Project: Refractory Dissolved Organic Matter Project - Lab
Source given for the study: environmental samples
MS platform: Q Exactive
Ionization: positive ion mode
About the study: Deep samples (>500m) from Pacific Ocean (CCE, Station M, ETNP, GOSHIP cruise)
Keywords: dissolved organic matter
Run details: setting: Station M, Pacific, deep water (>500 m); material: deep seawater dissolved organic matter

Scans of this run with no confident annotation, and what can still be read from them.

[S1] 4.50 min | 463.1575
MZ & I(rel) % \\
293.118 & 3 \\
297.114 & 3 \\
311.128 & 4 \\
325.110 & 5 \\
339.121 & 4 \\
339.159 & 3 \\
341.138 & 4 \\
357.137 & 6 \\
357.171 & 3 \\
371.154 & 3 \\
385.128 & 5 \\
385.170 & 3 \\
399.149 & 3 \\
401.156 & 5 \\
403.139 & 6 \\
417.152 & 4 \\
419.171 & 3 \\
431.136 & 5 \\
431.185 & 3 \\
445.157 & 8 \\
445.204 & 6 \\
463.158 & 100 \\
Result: Best ion formula, uncertain: C23H27O10+. This scan alone may not settle the call.

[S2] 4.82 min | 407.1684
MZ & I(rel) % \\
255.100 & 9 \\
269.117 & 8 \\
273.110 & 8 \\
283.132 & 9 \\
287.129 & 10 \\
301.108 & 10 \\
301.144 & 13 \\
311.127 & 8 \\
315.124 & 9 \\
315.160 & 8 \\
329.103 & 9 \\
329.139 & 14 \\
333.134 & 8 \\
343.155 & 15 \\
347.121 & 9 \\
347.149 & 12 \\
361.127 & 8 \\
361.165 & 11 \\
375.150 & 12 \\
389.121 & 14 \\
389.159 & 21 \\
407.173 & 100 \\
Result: Not annotated.

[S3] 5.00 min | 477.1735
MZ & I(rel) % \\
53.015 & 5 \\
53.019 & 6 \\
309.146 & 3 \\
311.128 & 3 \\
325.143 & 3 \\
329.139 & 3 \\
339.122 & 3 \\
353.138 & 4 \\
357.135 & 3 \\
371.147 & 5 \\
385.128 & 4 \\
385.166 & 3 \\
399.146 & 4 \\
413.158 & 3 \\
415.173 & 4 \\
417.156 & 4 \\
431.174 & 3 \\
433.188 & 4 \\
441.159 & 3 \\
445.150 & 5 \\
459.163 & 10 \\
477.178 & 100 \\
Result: Precursor loses H2O to 459.163, CH2O2 + H2O to 413.158.

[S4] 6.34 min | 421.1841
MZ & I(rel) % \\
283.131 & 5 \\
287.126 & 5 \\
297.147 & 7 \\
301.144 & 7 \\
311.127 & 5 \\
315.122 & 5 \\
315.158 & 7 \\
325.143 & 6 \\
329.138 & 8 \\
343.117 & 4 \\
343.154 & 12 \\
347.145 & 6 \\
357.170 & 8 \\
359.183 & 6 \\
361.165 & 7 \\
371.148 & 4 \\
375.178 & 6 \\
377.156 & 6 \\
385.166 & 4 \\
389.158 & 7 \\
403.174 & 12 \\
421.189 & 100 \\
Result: Precursor loses CH4O to 389.158, CH2O2 to 375.178.

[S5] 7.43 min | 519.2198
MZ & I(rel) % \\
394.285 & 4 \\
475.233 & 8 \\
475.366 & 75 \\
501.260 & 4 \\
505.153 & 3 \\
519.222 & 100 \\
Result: Best ion formula, uncertain: C27H35O10+. This scan alone may not settle the call.

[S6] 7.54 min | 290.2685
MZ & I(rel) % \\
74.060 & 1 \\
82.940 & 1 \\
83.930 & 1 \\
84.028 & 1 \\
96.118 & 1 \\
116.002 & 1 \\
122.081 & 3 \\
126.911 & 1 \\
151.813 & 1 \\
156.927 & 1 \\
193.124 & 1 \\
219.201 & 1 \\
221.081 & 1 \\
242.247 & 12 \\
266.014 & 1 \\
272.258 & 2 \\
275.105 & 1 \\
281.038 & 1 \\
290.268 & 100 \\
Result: Likely formula C16H35NO3 ([M+H]+, ion C16H36NO3+). This scan alone may not settle the call.
Possible structures for C16H35NO3 [M+H]+ (probability): 0.42 N,N-bis(2-hydroxyethyl)dodecan-1-amine oxide, CCCCCCCCCCCC[N+]([O-])(CCO)CCO; 0.58 none of these
Assigned peaks: 74.060 C3H8NO+; 122.081 C4H12NO3+; 242.247 C15H32NO+; 290.268 C16H36NO3+ precursor

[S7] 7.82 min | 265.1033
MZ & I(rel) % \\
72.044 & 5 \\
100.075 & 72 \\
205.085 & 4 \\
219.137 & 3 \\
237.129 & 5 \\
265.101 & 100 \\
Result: Low-mass fragments fit 100.075 C5H10NO+, 72.044 C3H6NO+.

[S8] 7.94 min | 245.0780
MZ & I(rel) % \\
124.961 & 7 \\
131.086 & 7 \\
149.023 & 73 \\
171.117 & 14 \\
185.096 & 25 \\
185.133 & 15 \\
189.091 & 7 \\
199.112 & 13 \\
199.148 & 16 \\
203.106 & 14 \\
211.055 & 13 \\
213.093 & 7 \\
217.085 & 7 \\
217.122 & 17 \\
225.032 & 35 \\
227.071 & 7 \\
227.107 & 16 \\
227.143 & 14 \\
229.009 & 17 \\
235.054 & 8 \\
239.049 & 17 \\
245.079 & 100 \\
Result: Composition C12H14NaO4+; not identified further. This scan alone may not settle the call.

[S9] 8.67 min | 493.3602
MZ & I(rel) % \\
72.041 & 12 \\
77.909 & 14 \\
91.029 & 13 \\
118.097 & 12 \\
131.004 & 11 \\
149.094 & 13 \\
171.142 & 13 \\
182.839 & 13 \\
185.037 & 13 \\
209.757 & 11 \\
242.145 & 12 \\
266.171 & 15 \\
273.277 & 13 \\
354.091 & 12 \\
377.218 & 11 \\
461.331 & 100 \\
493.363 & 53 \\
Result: Low-mass fragments fit 118.097 C4H12N3O+, 91.029 C5H3N2+.

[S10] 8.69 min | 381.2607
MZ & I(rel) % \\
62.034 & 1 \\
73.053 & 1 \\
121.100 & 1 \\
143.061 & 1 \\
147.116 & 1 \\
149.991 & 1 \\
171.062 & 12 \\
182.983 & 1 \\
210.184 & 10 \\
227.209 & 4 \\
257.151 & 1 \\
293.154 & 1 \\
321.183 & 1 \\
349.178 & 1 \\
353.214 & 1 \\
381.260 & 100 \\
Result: Low-mass fragments fit 147.116 C11H15+, 121.100 C9H13+.

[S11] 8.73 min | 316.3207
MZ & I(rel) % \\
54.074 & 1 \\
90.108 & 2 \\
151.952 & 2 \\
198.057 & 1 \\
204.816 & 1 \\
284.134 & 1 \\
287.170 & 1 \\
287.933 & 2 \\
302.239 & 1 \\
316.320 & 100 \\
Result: Best ion formula, uncertain: C19H42NO2+. This scan alone may not settle the call.

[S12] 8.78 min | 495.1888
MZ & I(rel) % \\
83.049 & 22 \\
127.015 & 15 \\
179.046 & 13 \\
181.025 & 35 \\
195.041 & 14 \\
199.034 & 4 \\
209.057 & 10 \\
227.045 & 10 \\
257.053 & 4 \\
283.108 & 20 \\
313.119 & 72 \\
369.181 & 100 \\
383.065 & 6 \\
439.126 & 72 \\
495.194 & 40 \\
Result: Precursor loses C4H8 to 439.126. Low-mass fragments fit 83.049 C5H7O+.

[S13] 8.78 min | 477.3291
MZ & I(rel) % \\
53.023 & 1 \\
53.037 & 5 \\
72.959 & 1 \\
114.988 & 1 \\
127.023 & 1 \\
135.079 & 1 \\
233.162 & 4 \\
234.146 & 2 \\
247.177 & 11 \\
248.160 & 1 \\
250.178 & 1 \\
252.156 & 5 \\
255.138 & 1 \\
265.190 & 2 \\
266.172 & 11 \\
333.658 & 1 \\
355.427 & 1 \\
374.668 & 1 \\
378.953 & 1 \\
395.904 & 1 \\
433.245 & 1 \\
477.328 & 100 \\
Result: Best ion formula, uncertain: C25H46N2NaO5+.
Assigned peaks: 233.162 C12H22N2NaO+; 234.146 C12H21NNaO2+; 247.177 C13H24N2NaO+; 248.160 C13H23NNaO2+; 250.178 C15H24NO2+; 252.156 C12H23NNaO3+; 255.138 C17H19O2+; 265.190 C15H25N2O2+; 266.172 C13H25NNaO3+; 477.328 C25H46N2NaO5+ precursor

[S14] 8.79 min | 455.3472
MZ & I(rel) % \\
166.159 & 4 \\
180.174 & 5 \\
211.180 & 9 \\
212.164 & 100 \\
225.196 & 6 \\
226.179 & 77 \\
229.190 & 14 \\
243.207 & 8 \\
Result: Likely formula C25H46N2O5 ([M+H]+, ion C25H47N2O5+).
Assigned peaks: 166.159 C11H20N+; 180.174 C12H22N+; 211.180 C12H23N2O+; 212.164 C12H22NO2+; 226.179 C13H24NO2+; 229.190 C12H25N2O2+; 243.207 C13H27N2O2+

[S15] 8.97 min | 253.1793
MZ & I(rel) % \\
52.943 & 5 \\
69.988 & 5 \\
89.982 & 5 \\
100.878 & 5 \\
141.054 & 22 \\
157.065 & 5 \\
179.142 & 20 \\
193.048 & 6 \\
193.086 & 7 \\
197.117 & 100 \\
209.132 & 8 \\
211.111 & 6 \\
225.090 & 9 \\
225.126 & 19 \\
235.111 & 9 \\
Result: Likely formula C15H24O3 ([M+H]+, ion C15H25O3+).
Assigned peaks: 141.054 C7H9O3+; 179.142 C12H19O+; 197.117 C11H17O3+

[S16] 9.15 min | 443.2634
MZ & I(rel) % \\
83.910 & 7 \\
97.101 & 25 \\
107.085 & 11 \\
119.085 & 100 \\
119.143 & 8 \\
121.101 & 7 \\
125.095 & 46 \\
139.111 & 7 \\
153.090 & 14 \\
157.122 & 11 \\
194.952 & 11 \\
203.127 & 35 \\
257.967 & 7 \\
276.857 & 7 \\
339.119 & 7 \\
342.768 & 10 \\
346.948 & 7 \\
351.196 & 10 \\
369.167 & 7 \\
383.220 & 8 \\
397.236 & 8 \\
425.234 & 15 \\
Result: Composition C23H39O8+; not identified further. This scan alone may not settle the call.
Assigned peaks: 97.101 C7H13+; 107.085 C8H11+; 119.085 C9H11+; 121.101 C9H13+; 125.095 C8H13O+; 139.111 C9H15O+; 153.090 C9H13O2+; 157.122 C9H17O2+; 203.127 C10H19O4+

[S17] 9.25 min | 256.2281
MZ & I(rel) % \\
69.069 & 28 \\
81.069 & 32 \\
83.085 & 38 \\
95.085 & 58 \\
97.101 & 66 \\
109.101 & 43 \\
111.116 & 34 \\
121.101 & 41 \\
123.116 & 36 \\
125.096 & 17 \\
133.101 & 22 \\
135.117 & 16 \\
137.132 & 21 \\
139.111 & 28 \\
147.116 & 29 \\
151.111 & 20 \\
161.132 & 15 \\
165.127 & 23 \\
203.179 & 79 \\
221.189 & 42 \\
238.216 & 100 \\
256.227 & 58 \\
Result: Precursor loses H2O to 238.216. Low-mass fragments fit 139.111 C9H15O+, 137.132 C10H17+, 125.096 C8H13O+, 123.116 C9H15+, 111.116 C8H15+, 109.101 C8H13+, 97.101 C7H13+, 95.085 C7H11+, 83.085 C6H11+, 81.069 C6H9+, 69.069 C5H9+.

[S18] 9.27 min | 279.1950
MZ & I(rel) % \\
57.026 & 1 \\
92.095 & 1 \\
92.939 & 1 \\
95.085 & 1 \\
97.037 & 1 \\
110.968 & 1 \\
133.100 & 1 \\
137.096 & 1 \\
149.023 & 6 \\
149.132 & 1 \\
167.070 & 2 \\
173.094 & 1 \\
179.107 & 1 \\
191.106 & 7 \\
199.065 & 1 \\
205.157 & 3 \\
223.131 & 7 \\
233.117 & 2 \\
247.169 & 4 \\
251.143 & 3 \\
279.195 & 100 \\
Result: Likely formula C17H26O3 ([M+H]+, ion C17H27O3+).

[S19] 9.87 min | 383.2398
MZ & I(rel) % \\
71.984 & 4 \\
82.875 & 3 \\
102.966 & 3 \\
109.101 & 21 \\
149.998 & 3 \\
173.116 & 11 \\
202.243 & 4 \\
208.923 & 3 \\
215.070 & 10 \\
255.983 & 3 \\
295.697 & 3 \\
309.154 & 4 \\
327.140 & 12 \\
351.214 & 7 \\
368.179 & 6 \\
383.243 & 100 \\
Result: Precursor loses CH4O to 351.214. Low-mass fragments fit 173.116 C9H17O3+, 109.101 C8H13+.

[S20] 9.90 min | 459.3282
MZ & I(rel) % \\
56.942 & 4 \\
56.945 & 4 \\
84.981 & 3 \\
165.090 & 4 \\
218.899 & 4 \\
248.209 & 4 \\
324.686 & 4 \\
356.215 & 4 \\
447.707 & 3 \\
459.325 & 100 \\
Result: Composition C23H48NaO7+; not identified further. Another ion of the same compound would help confirm this.

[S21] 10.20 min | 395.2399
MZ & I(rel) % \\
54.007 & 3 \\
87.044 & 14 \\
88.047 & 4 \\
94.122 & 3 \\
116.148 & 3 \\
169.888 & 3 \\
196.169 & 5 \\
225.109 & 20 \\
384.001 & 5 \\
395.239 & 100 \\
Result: Composition C20H36NaO6+; not identified further. This scan alone may not settle the call.
Assigned peaks: 87.044 C4H7O2+; 225.109 C10H18NaO4+; 395.239 C20H36NaO6+ precursor

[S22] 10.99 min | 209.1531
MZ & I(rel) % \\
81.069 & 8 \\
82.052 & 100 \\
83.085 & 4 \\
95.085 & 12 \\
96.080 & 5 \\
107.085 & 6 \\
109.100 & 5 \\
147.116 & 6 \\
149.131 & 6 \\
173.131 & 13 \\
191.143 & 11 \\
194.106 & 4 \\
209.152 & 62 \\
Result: Composition C13H21O2+; not identified further.
